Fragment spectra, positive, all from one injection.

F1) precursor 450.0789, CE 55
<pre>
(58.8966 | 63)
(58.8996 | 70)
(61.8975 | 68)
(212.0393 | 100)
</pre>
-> Reads as inorganic or metal-containing ion. Retention 1442 s.

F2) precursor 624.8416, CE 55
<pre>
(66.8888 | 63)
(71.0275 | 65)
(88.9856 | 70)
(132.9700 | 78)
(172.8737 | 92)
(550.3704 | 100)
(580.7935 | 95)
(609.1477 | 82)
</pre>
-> Reads as inorganic or metal-containing ion. Retention 1431 s.

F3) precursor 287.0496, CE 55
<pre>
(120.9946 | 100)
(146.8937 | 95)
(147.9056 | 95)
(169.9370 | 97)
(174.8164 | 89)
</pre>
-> Reads as inorganic or metal-containing ion. Retention 1446 s.

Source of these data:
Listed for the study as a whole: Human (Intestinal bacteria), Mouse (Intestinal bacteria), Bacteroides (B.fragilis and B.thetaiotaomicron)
Acquired on: Thermo Q-Exactive HF
Study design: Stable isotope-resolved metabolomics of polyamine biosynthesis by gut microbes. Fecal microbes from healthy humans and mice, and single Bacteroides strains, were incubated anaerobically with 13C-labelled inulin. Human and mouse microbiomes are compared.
Material: culture medium supernatant
Method: Fmoc-derivatization-LC-HRMS
Treatment: 13C-labelled inulin tracer
Time: 24 h
Data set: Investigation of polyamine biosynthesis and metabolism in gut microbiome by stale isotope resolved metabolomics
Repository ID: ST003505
